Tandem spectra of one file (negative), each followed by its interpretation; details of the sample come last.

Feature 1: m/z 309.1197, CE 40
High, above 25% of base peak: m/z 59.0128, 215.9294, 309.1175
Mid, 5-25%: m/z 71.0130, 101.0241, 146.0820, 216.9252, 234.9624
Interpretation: Tentative composition C12H21O9-. This scan alone may not settle the call. The spectrum may be mixed. RT 204 s.

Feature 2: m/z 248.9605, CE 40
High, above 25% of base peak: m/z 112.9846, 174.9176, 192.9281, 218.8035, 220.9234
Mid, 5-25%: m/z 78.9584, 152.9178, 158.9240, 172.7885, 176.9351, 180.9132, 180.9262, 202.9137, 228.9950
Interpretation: Reads as inorganic or metal-containing ion. (p = 0.80) The spectrum may be mixed. RT 205 s.

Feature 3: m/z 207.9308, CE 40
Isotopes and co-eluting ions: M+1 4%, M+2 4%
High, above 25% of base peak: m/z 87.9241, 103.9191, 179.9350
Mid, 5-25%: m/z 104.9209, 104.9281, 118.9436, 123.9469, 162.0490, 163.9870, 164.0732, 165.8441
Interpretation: Reads as inorganic or metal-containing ion. (p = 0.80). RT 204 s.

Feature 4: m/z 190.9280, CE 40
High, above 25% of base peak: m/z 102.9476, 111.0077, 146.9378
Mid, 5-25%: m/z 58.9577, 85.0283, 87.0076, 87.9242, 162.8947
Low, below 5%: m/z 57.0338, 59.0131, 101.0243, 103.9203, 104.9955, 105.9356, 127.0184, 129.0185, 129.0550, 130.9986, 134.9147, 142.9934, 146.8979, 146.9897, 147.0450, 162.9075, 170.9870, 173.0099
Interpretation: Reads as inorganic or metal-containing ion. (p = 0.80) The spectrum may be mixed. RT 205 s.

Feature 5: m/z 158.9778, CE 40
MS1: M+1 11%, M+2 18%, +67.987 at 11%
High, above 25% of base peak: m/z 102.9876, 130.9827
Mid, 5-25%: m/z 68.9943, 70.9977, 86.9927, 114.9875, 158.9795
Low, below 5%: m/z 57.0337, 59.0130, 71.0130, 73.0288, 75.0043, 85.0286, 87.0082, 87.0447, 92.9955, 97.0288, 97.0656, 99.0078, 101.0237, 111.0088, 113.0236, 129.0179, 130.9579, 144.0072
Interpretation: Reads as magnesium adduct ion (MgC3H3O6-). (p = 0.86). RT 205 s.

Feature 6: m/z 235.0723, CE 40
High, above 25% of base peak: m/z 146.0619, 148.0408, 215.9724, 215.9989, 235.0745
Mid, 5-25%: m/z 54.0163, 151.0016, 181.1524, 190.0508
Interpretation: Tentative composition C11H11N2O4-. Much of the strong signal is not assigned to this ion. The spectrum may be mixed. RT 204 s.

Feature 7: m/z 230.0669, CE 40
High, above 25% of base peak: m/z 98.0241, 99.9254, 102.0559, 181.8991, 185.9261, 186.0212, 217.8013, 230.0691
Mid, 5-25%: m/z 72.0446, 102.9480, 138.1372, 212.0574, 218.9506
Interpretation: Losses from the precursor: C5H8O4 to 98.0241. Formula: undetermined. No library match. The spectrum may be mixed. RT 203 s.

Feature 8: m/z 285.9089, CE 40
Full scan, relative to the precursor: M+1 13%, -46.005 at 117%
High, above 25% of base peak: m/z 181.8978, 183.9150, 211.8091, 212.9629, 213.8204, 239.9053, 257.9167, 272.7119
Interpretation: Reads as inorganic or metal-containing ion. (p = 0.80). RT 205 s.

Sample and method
Species: Triticum aestivum
Instrument: Thermo Q Exactive HF-X Orbitrap
Preparation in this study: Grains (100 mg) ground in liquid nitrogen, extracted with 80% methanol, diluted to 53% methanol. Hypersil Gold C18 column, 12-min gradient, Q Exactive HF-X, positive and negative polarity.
Material: grain
Extract: 80% methanol
Method: negative polarity, C18
Strain: Zhoumai 22
Run details: chromatography: Reversed phase; Thermo Hypersil GOLD C18 (100 x 2.1mm, 1.9um)
Project: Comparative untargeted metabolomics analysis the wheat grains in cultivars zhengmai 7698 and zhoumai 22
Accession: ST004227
